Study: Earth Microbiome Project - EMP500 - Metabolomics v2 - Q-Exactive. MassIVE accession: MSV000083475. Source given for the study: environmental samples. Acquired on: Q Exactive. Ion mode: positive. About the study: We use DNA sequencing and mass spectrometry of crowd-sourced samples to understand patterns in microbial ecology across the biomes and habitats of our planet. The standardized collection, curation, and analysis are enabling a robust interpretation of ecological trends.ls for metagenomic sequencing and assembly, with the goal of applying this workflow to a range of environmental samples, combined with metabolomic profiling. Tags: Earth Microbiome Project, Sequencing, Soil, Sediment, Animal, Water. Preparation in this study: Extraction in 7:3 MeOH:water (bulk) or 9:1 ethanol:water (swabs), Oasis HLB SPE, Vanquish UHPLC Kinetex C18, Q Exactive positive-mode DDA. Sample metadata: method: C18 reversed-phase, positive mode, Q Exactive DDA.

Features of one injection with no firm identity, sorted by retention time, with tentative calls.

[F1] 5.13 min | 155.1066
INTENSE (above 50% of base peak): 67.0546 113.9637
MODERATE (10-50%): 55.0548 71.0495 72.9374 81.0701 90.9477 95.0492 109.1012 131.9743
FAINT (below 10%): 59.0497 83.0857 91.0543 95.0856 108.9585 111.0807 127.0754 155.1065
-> Likely formula C9H14O2 ([M+H]+, ion C9H15O2+). (p = 0.90).
Peaks:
- 55.0548 C4H7+
- 59.0497 C3H7O+ (loss of C6H8O)
- 67.0546 C5H7+ (loss of C4H8O2)
- 71.0495 C4H7O+ (loss of C5H8O)
- 81.0701 C6H9+ (loss of C3H6O2)
- 83.0857 C6H11+ (loss of C3H4O2)
- 91.0543 C7H7+ (loss of C2H8O2)
- 95.0492 C6H7O+ (loss of C3H8O)
- 95.0856 C7H11+ (loss of C2H4O2)
- 109.1012 C8H13+ (loss of CH2O2)
- 111.0807 C7H11O+ (loss of C2H4O)
- 127.0754 C7H11O2+ (loss of C2H4)
- 155.1065 precursor

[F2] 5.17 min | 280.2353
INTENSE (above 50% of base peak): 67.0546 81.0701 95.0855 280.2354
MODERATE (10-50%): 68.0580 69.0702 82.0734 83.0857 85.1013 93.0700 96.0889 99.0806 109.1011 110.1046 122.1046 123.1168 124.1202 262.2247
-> Composition C18H31O2+; not identified further. Likely class: Fatty Acyls. What was isolated is the M+1 isotope of that ion. (p = 0.98)

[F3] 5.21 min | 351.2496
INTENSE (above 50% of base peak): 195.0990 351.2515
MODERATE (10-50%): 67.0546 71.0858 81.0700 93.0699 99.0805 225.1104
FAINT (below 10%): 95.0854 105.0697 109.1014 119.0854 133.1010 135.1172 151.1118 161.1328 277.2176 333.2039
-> Low-mass fragments fit 151.1118 C10H15O+, 135.1172 C10H15+, 133.1010 C10H13+, 119.0854 C9H11+, 109.1014 C8H13+, 105.0697 C8H9+, 99.0805 C6H11O+, 95.0854 C7H11+, 93.0699 C7H9+, 81.0700 C6H9+, 71.0858 C5H11+, 67.0546 C5H7+. No formula scored well. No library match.

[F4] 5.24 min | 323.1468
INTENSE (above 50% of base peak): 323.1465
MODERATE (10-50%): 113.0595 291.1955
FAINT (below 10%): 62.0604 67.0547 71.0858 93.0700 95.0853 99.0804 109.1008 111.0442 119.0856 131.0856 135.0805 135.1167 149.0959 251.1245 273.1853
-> Likely formula C15H24O6 ([M+Na]+, ion C15H24NaO6+). (p = 0.72).
Peaks:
- 67.0547 C5H7+
- 71.0858 C5H11+
- 93.0700 C7H9+
- 95.0853 C7H11+
- 99.0804 C6H11O+
- 109.1008 C8H13+
- 111.0442 C6H7O2+
- 113.0595 C6H9O2+
- 119.0856 C9H11+
- 131.0856 C10H11+
- 135.0805 C9H11O+
- 135.1167 C10H15+
- 149.0959 C10H13O+
- 323.1465 precursor

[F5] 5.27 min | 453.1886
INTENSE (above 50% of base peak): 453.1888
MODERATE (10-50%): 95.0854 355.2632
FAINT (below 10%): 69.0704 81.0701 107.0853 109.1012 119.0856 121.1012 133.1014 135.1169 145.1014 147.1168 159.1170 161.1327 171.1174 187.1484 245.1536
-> Low-mass fragments fit 171.1174 C13H15+, 161.1327 C12H17+, 159.1170 C12H15+, 147.1168 C11H15+, 145.1014 C11H13+, 135.1169 C10H15+, 133.1014 C10H13+, 119.0856 C9H11+, 109.1012 C8H13+, 107.0853 C8H11+, 95.0854 C7H11+, 81.0701 C6H9+, 69.0704 C5H9+. No formula scored well. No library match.

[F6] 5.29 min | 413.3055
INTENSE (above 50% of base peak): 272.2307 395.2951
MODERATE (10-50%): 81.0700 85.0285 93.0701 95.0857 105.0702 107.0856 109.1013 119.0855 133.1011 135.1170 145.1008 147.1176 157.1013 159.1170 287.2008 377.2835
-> Losses from the precursor: H2O to 395.2951, 2 H2O to 377.2835. Low-mass fragments fit 159.1170 C12H15+, 157.1013 C12H13+, 145.1008 C11H13+, 135.1170 C10H15+, 133.1011 C10H13+, 119.0855 C9H11+, 109.1013 C8H13+, 107.0856 C8H11+, 105.0702 C8H9+, 95.0857 C7H11+, 93.0701 C7H9+, 85.0285 C4H5O2+, 81.0700 C6H9+. No formula scored well. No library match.

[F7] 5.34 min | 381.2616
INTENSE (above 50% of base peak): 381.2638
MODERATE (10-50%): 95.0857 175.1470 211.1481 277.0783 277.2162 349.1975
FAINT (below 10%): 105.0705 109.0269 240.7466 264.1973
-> Tentative composition C20H38NaO5+. A better scan would help confirm this. (p = 0.70).
Peaks:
- 95.0857 C7H11+
- 105.0705 C8H9+
- 109.0269 C4H6NaO2+
- 277.2162 C18H29O2+
- 381.2638 precursor

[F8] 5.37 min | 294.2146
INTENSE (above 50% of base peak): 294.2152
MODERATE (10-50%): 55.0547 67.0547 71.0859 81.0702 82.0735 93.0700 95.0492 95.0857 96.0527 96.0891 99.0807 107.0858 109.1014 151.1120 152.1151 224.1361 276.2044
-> Composition C18H29O3+; not identified further. Likely class: Fatty Acyls. What was isolated is the M+1 isotope of that ion. (p = 0.98)

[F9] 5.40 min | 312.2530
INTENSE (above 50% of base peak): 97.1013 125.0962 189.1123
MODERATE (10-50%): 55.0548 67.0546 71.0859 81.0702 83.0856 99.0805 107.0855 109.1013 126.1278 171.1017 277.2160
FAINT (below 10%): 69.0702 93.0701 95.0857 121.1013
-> Losses from the precursor: H2O + NH3 to 277.2160. Low-mass fragments fit 171.1017 C9H15O3+, 126.1278 C8H16N+, 125.0962 C8H13O+, 109.1013 C8H13+, 107.0855 C8H11+, 99.0805 C6H11O+, 97.1013 C7H13+, 95.0857 C7H11+, 93.0701 C7H9+, 83.0856 C6H11+, 81.0702 C6H9+, 71.0859 C5H11+, 69.0702 C5H9+, 67.0546 C5H7+. No formula scored well. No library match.

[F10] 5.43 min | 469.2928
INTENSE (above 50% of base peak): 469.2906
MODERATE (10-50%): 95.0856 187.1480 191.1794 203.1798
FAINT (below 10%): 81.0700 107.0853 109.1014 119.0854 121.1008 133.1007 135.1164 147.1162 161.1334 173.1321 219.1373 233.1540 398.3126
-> Tentative composition C27H42NaO5+. Another ion of the same compound would help confirm this. (p = 0.65).
Peaks:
- 81.0700 C6H9+
- 95.0856 C7H11+
- 107.0853 C8H11+
- 109.1014 C8H13+
- 119.0854 C9H11+
- 133.1007 C10H13+
- 135.1164 C10H15+
- 147.1162 C11H15+
- 161.1334 C12H17+
- 173.1321 C13H17+
- 187.1480 C14H19+
- 191.1794 C14H23+
- 203.1798 C15H23+
- 219.1373 C14H19O2+
- 233.1540 C15H21O2+
- 469.2906 precursor

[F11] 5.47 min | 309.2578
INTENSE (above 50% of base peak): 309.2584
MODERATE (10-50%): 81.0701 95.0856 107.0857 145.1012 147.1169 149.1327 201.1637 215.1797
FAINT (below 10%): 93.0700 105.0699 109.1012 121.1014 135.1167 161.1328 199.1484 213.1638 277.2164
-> Tentative composition C23H33+. The call may need more than this one scan. (p = 0.55).
Peaks:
- 81.0701 C6H9+
- 93.0700 C7H9+
- 95.0856 C7H11+
- 105.0699 C8H9+
- 107.0857 C8H11+
- 109.1012 C8H13+
- 135.1167 C10H15+
- 145.1012 C11H13+
- 147.1169 C11H15+
- 149.1327 C11H17+
- 161.1328 C12H17+
- 199.1484 C15H19+
- 201.1637 C15H21+
- 213.1638 C16H21+ (loss of C7H12)
- 215.1797 C16H23+ (loss of C7H10)
- 309.2584 precursor

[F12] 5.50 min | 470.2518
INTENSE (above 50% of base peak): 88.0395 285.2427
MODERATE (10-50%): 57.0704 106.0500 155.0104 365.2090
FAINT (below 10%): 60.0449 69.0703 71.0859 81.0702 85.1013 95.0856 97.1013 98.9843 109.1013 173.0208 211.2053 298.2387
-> A weak lead: LPS 14:0, C20H40NO9P, [M+H]+. (p = 0.59).
Peaks:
- 57.0704 C4H9+
- 60.0449 C2H6NO+
- 71.0859 C5H11+
- 81.0702 C6H9+
- 85.1013 C6H13+
- 88.0395 C3H6NO2+
- 95.0856 C7H11+
- 98.9843 H4O4P+
- 106.0500 C3H8NO3+
- 109.1013 C8H13+
- 155.0104 C3H8O5P+
- 211.2053 C14H27O+
- 285.2427 C17H33O3+
- 298.2387 C17H32NO3+
- 365.2090 C17H34O6P+

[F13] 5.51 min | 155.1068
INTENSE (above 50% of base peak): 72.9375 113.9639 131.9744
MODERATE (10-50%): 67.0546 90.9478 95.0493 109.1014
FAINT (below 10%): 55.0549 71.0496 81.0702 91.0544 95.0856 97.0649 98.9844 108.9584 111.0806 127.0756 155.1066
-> Likely formula C9H14O2 ([M+H]+, ion C9H15O2+). Some main peaks are unassigned, so the spectrum may be mixed.

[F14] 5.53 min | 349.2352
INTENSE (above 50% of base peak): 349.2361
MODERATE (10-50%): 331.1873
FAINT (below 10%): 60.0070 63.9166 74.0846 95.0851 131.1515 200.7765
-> Composition C19H34NaO4+; not identified further. Another ion of the same compound would help confirm this.

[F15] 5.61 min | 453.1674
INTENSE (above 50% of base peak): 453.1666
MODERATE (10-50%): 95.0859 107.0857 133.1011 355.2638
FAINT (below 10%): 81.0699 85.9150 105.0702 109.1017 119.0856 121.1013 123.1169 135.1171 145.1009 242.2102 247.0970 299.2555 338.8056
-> Tentative composition C24H30KO6+. (p = 0.71).
Peaks:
- 81.0699 C6H9+
- 95.0859 C7H11+
- 105.0702 C8H9+
- 107.0857 C8H11+
- 109.1017 C8H13+
- 119.0856 C9H11+
- 123.1169 C9H15+
- 133.1011 C10H13+
- 135.1171 C10H15+
- 145.1009 C11H13+
- 247.0970 C14H15O4+
- 453.1666 precursor

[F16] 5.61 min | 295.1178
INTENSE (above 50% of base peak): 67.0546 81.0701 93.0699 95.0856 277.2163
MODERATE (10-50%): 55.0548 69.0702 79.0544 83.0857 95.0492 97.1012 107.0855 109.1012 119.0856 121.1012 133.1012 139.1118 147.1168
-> Tentative composition C15H19O6+. (p = 0.50).
Peaks:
- 55.0548 C4H7+
- 67.0546 C5H7+
- 69.0702 C5H9+
- 79.0544 C6H7+
- 81.0701 C6H9+
- 83.0857 C6H11+
- 93.0699 C7H9+
- 95.0492 C6H7O+
- 95.0856 C7H11+
- 97.1012 C7H13+
- 107.0855 C8H11+
- 109.1012 C8H13+
- 119.0856 C9H11+
- 133.1012 C10H13+
- 139.1118 C9H15O+
- 147.1168 C11H15+

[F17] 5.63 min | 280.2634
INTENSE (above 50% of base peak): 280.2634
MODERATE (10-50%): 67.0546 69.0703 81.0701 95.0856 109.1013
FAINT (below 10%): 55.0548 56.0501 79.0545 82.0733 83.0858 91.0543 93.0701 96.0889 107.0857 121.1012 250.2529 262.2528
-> A weak lead: SPB 18:2;O2, C18H35NO2, [M+H-H2O]+. (p = 0.66).
Peaks:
- 55.0548 C4H7+
- 56.0501 C3H6N+
- 67.0546 C5H7+
- 69.0703 C5H9+
- 79.0545 C6H7+
- 81.0701 C6H9+
- 83.0858 C6H11+
- 91.0543 C7H7+
- 93.0701 C7H9+
- 95.0856 C7H11+
- 107.0857 C8H11+
- 109.1013 C8H13+
- 250.2529 C17H32N+ (loss of CH2O)
- 262.2528 C18H32N+ (loss of H2O)
- 280.2634 precursor

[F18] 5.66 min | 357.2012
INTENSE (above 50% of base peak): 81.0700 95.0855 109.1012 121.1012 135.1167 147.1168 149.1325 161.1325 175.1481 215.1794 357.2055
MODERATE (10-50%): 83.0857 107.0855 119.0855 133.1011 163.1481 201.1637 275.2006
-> Low-mass fragments fit 163.1481 C12H19+, 161.1325 C12H17+, 149.1325 C11H17+, 147.1168 C11H15+, 135.1167 C10H15+, 133.1011 C10H13+, 119.0855 C9H11+, 109.1012 C8H13+, 107.0855 C8H11+, 95.0855 C7H11+, 83.0857 C6H11+, 81.0700 C6H9+. Candidate ion formulas, none certain: C17H29N2O6+, score 0.15. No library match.

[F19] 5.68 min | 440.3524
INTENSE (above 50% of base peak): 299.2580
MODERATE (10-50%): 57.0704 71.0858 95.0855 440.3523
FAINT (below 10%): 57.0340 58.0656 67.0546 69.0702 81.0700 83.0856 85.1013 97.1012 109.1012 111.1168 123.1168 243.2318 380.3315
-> Tentative composition C29H46NO2+. Another ion of the same compound would help confirm this.

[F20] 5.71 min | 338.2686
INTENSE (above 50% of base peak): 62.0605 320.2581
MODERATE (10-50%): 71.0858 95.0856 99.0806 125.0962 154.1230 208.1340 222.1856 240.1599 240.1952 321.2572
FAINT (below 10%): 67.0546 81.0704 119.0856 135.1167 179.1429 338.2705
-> Probably NAE 18:3;O, C20H35NO3, as [M+H]+. (p = 0.78).
Peaks:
- 62.0605 C2H8NO+
- 67.0546 C5H7+
- 71.0858 C5H11+
- 81.0704 C6H9+
- 95.0856 C7H11+
- 99.0806 C6H11O+
- 119.0856 C9H11+
- 125.0962 C8H13O+
- 135.1167 C10H15+
- 154.1230 C9H16NO+
- 179.1429 C12H19O+
- 208.1340 C12H18NO2+
- 222.1856 C14H24NO+
- 240.1599 C13H22NO3+ (loss of C7H14)
- 240.1952 C14H26NO2+ (loss of C6H10O)
- 320.2581 C20H34NO2+ (loss of H2O)
- 338.2705 precursor

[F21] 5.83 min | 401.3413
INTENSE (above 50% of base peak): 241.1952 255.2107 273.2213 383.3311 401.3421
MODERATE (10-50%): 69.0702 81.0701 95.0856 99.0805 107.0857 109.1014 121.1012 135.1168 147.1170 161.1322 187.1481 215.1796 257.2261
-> Losses from the precursor: H2O to 383.3311. Low-mass fragments fit 161.1322 C12H17+, 147.1170 C11H15+, 135.1168 C10H15+, 109.1014 C8H13+, 107.0857 C8H11+, 99.0805 C6H11O+, 95.0856 C7H11+, 81.0701 C6H9+, 69.0702 C5H9+. No formula scored well. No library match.

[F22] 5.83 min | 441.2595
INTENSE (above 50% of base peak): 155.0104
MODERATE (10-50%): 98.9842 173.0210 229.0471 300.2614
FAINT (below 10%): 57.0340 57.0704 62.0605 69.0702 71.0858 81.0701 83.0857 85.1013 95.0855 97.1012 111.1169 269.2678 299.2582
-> A weak lead: LPG O-14:1, C20H41O8P, [M+H]+. (p = 0.63).
Peaks:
- 57.0340 C3H5O+
- 57.0704 C4H9+
- 69.0702 C5H9+
- 71.0858 C5H11+
- 83.0857 C6H11+
- 95.0855 C7H11+
- 97.1012 C7H13+
- 98.9842 H4O4P+
- 155.0104 C3H8O5P+
- 173.0210 C3H10O6P+
- 229.0471 C6H14O7P+
- 299.2582 C18H35O3+

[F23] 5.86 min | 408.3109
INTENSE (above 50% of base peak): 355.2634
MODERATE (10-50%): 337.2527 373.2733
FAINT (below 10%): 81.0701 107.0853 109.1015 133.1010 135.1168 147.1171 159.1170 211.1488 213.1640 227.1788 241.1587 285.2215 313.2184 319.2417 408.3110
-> Likely 7alpha-hydroxy-3-oxo-5beta-cholan-24-oate, CC(CCC(=O)O)C1CCC2C3C(O)CC4CC(=O)CCC4(C)C3CCC12C or a close isomer (C24H38O4, [M+NH4]+). Likely class: Steroids and steroid derivatives. (p = 0.83).
Peaks:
- 133.1010 C10H13+
- 147.1171 C11H15+
- 159.1170 C12H15+
- 213.1640 C16H21+
- 319.2417 C24H31+ (loss of H11NO4)
- 337.2527 C24H33O+ (loss of H9NO3)
- 355.2634 C24H35O2+ (loss of 2 H2O + NH3)
- 373.2733 C24H37O3+ (loss of H2O + NH3)
- 408.3110 precursor
Candidates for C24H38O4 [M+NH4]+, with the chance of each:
- 12alpha-hydroxy-3-oxo-5beta-cholan-24-oate, CC(CCC(=O)O)C1CCC2C3CCC4CC(=O)CCC4(C)C3CC(O)C12C: 28%
- 7alpha-hydroxy-3-oxo-5beta-cholan-24-oate, CC(CCC(=O)O)C1CCC2C3C(O)CC4CC(=O)CCC4(C)C3CCC12C: 21%
- CC(CCC(=O)O)C1CCC2C3CC(=O)C4CC(O)CCC4(C)C3CCC12C: 3%
- something else: 48%

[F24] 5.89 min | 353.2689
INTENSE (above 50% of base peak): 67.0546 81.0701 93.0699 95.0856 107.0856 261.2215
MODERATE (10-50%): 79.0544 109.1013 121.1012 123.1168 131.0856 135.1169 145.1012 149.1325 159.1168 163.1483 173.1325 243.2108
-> A weak lead: MG 18:3, C21H36O4, [M+H]+. (p = 0.57).
Peaks:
- 67.0546 C5H7+
- 79.0544 C6H7+
- 81.0701 C6H9+
- 93.0699 C7H9+
- 95.0856 C7H11+
- 107.0856 C8H11+
- 109.1013 C8H13+
- 123.1168 C9H15+
- 131.0856 C10H11+
- 135.1169 C10H15+
- 145.1012 C11H13+
- 149.1325 C11H17+
- 159.1168 C12H15+
- 163.1483 C12H19+
- 173.1325 C13H17+
- 243.2108 C18H27+
- 261.2215 C18H29O+ (loss of C3H8O3)

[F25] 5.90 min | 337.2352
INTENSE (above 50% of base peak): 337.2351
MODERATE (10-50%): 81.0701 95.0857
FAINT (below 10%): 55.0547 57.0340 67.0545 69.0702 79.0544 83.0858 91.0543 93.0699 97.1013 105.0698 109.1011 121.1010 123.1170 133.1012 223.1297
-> Tentative composition C18H34NaO4+. (p = 0.53).
Peaks:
- 55.0547 C4H7+
- 57.0340 C3H5O+
- 67.0545 C5H7+
- 69.0702 C5H9+
- 79.0544 C6H7+
- 81.0701 C6H9+
- 83.0858 C6H11+
- 91.0543 C7H7+
- 93.0699 C7H9+
- 95.0857 C7H11+
- 97.1013 C7H13+
- 105.0698 C8H9+
- 109.1011 C8H13+
- 123.1170 C9H15+
- 133.1012 C10H13+
- 223.1297 C11H20NaO3+
- 337.2351 precursor
